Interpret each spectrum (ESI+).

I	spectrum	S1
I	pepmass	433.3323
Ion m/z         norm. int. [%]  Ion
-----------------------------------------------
50.9922         2
57.0708         49              C4H9+
59.0501         3
71.0864         100             C5H11+
72.0452         28
82.9456         3
85.1019         63              C6H13+
89.0605         3
90.9774         7
96.9620         2
96.9649         5
99.1173         2
109.1019        2
129.0822        2
133.0864        4
141.0662        7
149.0238        28              C8H5O3+
158.9647        2
159.0769        97
164.9209        13
167.0346        3
191.0708        7               C11H11O3+
201.0553        11
209.0819        8               C11H13O4+
210.2235        2
215.1071        11              C14H15O2+
222.8797        9
233.1332        2
251.7553        2
255.1156        2
257.1180        15
306.8524        9
316.3802        2
359.1261        4
365.1048        4
415.1880        4
-> [M+H]+ of C27H44O4; a weak lead is 2-O-(6-methylheptyl) 1-O-undecyl benzene-1,2-dicarboxylate, CCCCCCCCCCCOC(=O)c1ccccc1C(=O)OCCCCCC(C)C or something close to it. Likely class: Benzene and substituted derivatives. Elutes at 392 s. CE 27.5.

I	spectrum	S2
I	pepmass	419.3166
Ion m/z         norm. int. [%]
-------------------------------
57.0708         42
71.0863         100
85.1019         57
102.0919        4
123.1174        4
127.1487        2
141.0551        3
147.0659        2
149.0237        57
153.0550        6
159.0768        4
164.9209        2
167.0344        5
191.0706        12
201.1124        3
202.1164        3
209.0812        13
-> Low-mass fragments fit 153.0550 C8H9O3+, 85.1019 C6H13+. Elutes at 393 s. CE 27.5.

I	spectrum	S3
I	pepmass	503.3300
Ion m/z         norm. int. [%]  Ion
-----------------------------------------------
57.0707         7               C4H9+
96.9638         2
102.0919        3
251.0472        13              C12H12O4P+
279.0786        3
307.1099        37              C16H20O4P+
335.1410        24              C18H24O4P+
340.3209        2
363.1725        43              C20H28O4P+
367.1677        9
391.2040        100             C22H32O4P+
423.2305        15
447.2668        18              C26H40O4P+ (C4H8 lost)
451.2615        8
-> Tentatively bis(2,4-ditert-butylphenyl) ethyl phosphate, CCOP(=O)(Oc1ccc(C(C)(C)C)cc1C(C)(C)C)Oc1ccc(C(C)(C)C)cc1C(C)(C)C (C30H47O4P, [M+H]+). Likely class: Organic phosphoric acids and derivatives. Elutes at 393 s. CE 27.5.
Ranked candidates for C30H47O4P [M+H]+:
- bis(2,4-ditert-butylphenyl) ethyl phosphate, CCOP(=O)(Oc1ccc(C(C)(C)C)cc1C(C)(C)C)Oc1ccc(C(C)(C)C)cc1C(C)(C)C: 0.66
- something else: 0.34

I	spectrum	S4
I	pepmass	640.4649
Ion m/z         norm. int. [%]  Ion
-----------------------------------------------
57.0708         21              C4H9+
69.0707         14              C5H9+
71.0864         18              C5H11+
81.0708         8               C6H9+
83.0864         16              C6H11+
84.0816         13
85.1019         12              C6H13+
89.0604         100             C4H9O2+
95.0863         9               C7H11+
96.9639         8
107.0709        10              C4H11O3+
107.0860        18              C8H11+
109.1019        10              C8H13+
121.1017        23              C9H13+
123.1173        27              C9H15+
133.0863        89              C6H13O3+
135.1172        99              C10H15+
149.1176        16              C7H17O3+
149.1331        11              C11H17+
159.0768        41
176.1200        27              C12H16O+•
177.1127        20              C8H17O4+
191.1800        20              C14H23+
202.1079        17              C9H16NO4+
203.1070        13              C13H15O2+
216.1235        50              C10H18NO4+
232.1827        14              C16H24O+•
232.9080        13
239.1499        8               C10H23O6+
259.1699        51              C17H23O2+
260.1733        42
283.1762        9               C12H27O7+
284.6838        8
285.1824        8
298.2029        8               C16H28NO4+
300.8962        15
-> Ion formula probably C32H66NO11+. The call may need more than this one scan. The spectrum may be mixed. Elutes at 394 s. CE 27.5.

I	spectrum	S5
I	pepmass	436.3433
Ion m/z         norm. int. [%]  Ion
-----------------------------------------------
57.0708         20              C4H9+
71.0864         30              C5H11+
85.1018         2
89.0603         4
96.9224         4
96.9639         4
113.1330        3
149.0238        100             C8H5O3+
164.9209        17
167.0343        28              C8H7O4+
191.0706        16              C11H11O3+
209.0813        22              C11H13O4+
232.9084        23
300.8959        3
368.8235        2
436.3411        74              C26H46NO4+ (precursor)
-> [M+NH4]+ of C26H42O4; a weak lead is Diisononyl phthalate, CC(C)CCCCCCOC(=O)c1ccccc1C(=O)OCCCCCCC(C)C or something close to it. Likely class: Benzene and substituted derivatives. Elutes at 395 s. CE 27.5.
Ranked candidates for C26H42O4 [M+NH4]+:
- Diisononyl phthalate, CC(C)CCCCCCOC(=O)c1ccccc1C(=O)OCCCCCCC(C)C: 0.27
- 3-O-pentadecyl 1-O-propyl benzene-1,3-dicarboxylate, CCCCCCCCCCCCCCCOC(=O)c1cccc(C(=O)OCCC)c1: 0.03
- Dinonyl phthalate, CCCCCCCCCOC(=O)c1ccccc1C(=O)OCCCCCCCCC: 0.03
- Octyl decyl phthalate, CCCCCCCCCCOC(=O)c1ccccc1C(=O)OCCCCCCCC: 0.03
- something else: 0.64

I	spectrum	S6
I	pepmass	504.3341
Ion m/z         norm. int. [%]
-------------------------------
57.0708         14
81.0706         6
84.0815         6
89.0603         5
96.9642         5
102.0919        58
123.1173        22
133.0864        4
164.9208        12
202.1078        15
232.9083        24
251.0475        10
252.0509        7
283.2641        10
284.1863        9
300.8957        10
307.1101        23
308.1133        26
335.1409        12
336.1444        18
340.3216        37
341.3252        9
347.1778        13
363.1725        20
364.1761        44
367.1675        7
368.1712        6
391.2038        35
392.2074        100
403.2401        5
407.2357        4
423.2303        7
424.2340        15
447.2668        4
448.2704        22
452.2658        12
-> Composition C30H48O4P+; not identified further. The selected precursor is its M+1 isotope peak. The spectrum may be mixed. Elutes at 396 s. CE 27.5.

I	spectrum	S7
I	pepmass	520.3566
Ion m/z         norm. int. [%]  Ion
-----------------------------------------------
57.0708         17              C4H9+
69.0706         10              C5H9+
75.9676         9
81.0707         8               C6H9+
89.0604         40
90.0295         7
96.9618         14
96.9652         29
97.1019         10              C7H13+
105.0340        19              C7H5O+
105.1283        6
106.1007        9
121.0639        7
123.1173        19              C9H15+
133.0862        44
162.9763        8
164.9210        15
180.8946        11
221.0815        20
248.8827        14
274.1581        8               C13H25NO3P+
307.1104        12              C16H20O4P+
332.9540        9
335.1418        15              C18H24O4P+
363.1723        27              C20H28O4P+
381.3004        16
391.2039        100             C22H32O4P+
423.2341        11
447.2676        63              C26H40O4P+ (C4H11N lost)
-> Ion formula probably C30H51NO4P+. Elutes at 397 s. CE 27.5.
Ranked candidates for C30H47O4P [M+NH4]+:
- bis(2,4-ditert-butylphenyl) ethyl phosphate, CCOP(=O)(Oc1ccc(C(C)(C)C)cc1C(C)(C)C)Oc1ccc(C(C)(C)C)cc1C(C)(C)C: 0.39
- bis(2,6-ditert-butyl-4-methylphenyl) hydrogen phosphate, Cc1cc(C(C)(C)C)c(OP(=O)(O)Oc2c(C(C)(C)C)cc(C)cc2C(C)(C)C)c(C(C)(C)C)c1: 0.04
- something else: 0.57

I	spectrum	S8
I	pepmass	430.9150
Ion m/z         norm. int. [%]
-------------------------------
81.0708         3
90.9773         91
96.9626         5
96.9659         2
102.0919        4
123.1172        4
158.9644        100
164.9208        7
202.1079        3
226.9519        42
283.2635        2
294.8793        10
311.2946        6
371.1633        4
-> Probably not a sample metabolite as such: salt cluster ion, C6H6O12Na7+. Elutes at 399 s. CE 27.5.

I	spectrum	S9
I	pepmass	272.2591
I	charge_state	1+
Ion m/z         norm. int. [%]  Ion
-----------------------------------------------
57.0707         4               C4H9+
58.0660         9               C3H8N+
69.0706         1
71.0864         2               C5H11+
81.0705         1
85.1019         1               C6H13+
88.0763         1               C4H10NO+
90.0557         1               C3H8NO2+
90.9773         4
95.0862         1
96.9617         1
96.9651         2
104.0712        18              C4H10NO2+
109.1014        1
120.0036        1
123.1171        1               C9H15+
195.1383        1
212.1553        1
212.1650        1
254.2482        6               C16H32NO+ (H2O lost)
272.2590        100             C16H34NO2+ (precursor)
-> Likely 2-(Dodecyldimethylammonio)acetate, CCCCCCCCCCCC[N+](C)(C)CC(=O)[O-] or a close isomer (C16H33NO2, [M+H]+). Elutes at 399 s. CE 27.5.
Ranked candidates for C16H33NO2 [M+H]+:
- 2-(Dodecyldimethylammonio)acetate, CCCCCCCCCCCC[N+](C)(C)CC(=O)[O-]: 0.73
- something else: 0.27

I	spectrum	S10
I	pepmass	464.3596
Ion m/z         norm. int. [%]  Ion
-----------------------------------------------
57.0708         35              C4H9+
69.0707         9               C5H9+
71.0864         84              C5H11+
74.0972         11
83.0864         20              C6H11+
85.1019         45              C6H13+
89.0604         85
90.9773         7
93.0706         7               C7H9+
95.0861         23              C7H11+
96.9651         7
97.1018         10              C7H13+
107.0709        8               C4H11O3+
107.0859        17              C8H11+
107.9673        18
109.1016        18              C8H13+
121.1017        27              C9H13+
123.1173        7               C9H15+
123.9412        11
127.1484        7               C9H19+
133.0863        62
135.1172        100             C10H15+
149.0237        40              C8H5O3+
149.1177        14              C7H17O3+
149.1328        12              C11H17+
151.0966        19              C6H15O4+
153.1277        17              C10H17O+
158.9644        8
164.9210        9
171.1385        6               C10H19O2+
177.1125        12
191.1798        21              C14H23+
195.1230        37              C8H19O5+
209.0815        13              C11H13O4+
209.1909        6               C14H25O+
239.1492        37              C10H23O6+
-> Ion formula probably C24H50NO7+. The call may need more than this one scan. The spectrum may be mixed. Elutes at 399 s. CE 27.5.
Ranked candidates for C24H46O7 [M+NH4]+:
- Tetraethylene glycol di(2-ethylhexanoate), CCCCC(CC)C(=O)OCCOCCOCCOCCOC(=O)C(CC)CCCC: 0.48
- 2-[2-[2-(2-octanoyloxyethoxy)ethoxy]ethoxy]ethyl octanoate, CCCCCCCC(=O)OCCOCCOCCOCCOC(=O)CCCCCCC: 0.03
- something else: 0.49

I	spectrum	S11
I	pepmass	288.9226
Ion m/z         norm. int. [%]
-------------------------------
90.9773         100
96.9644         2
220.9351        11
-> Reads as inorganic or metal-containing ion. A better scan would help confirm this. Elutes at 399 s. CE 27.5.

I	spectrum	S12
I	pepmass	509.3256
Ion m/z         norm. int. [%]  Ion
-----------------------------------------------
57.0707         19              C4H9+
69.0706         12              C5H9+
71.0863         25              C5H11+
81.0708         11              C6H9+
83.0863         20              C6H11+
85.1019         18              C6H13+
89.0604         100
90.0636         12
90.9772         14
95.0863         15              C7H11+
96.9652         25
97.1018         13              C7H13+
107.0709        10              C4H11O3+
107.0860        20              C8H11+
109.1016        27              C8H13+
110.1050        12
121.1016        15              C9H13+
133.0863        80
134.0896        19
135.1172        79              C10H15+
136.1205        46
149.1175        20              C7H17O3+
151.0967        15              C6H15O4+
156.8076        9
174.2154        9
177.1128        20
191.1797        10              C14H23+
195.1230        17              C8H19O5+
220.9349        24
239.1496        13              C10H23O6+
240.1545        10
283.1750        12
288.9209        10
306.8523        17
359.0780        10
477.9056        9
-> Ion formula probably C27H50KO6+. Elutes at 400 s. CE 27.5.

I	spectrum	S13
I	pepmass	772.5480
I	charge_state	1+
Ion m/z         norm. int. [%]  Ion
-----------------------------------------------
57.0708         4
69.0708         3
71.0864         2
83.0863         3
85.1019         2
86.0971         4
87.0448         3
89.0604         20
93.0706         2
107.0860        5               C8H11+
109.1018        2
121.1015        5               C9H13+
133.0863        18
135.1172        19              C10H15+
149.1178        3
177.1126        5
184.0738        100             C5H15NO4P+
191.1798        2
259.1702        4
-> Probably PC 34:3;O, C42H78NO9P, as [M+H]+. A better scan would help confirm this. Elutes at 400 s. CE 27.5.

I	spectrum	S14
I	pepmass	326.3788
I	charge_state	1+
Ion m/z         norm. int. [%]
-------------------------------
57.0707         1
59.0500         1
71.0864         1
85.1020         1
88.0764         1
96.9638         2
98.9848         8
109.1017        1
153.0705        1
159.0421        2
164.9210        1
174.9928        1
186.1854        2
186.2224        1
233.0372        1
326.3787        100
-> Ion formula probably C22H48N+. Elutes at 402 s. CE 27.5.

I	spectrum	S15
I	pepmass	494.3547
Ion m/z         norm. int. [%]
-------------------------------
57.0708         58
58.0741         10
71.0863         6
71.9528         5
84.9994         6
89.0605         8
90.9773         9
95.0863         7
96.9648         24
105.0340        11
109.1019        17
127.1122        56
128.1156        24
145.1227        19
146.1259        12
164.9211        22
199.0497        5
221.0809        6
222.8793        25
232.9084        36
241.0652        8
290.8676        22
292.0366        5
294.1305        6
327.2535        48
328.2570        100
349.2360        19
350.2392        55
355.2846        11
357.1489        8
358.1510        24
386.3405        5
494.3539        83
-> Composition C27H50NaO6+; not identified further. The selected precursor is its M+1 isotope peak. Elutes at 402 s. CE 27.5.

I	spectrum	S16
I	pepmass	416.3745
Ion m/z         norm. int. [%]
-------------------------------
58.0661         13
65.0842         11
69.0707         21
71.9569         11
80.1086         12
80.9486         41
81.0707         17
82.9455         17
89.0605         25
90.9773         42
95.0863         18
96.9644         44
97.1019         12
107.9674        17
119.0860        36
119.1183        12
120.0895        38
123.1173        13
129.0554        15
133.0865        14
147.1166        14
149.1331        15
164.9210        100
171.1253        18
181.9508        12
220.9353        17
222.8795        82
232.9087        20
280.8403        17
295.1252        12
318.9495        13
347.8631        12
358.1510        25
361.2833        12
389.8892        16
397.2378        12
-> Ion formula probably C24H50NO4+. Some main peaks are unassigned, so the spectrum may be mixed. Elutes at 403 s. CE 27.5.

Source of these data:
Organism or sample type: Homo sapiens
Acquired on: Thermo Q Exactive Orbitrap
Extract: acetonitrile phase (polar lipids)
Clinical group: healthy
Material: adipose tissue
Run details: extraction phase: ACN; chromatography: Reversed phase; Thermo Accucore C18 (150 x 2.1mm,2.6um); sample source: Gluteal WAT
Data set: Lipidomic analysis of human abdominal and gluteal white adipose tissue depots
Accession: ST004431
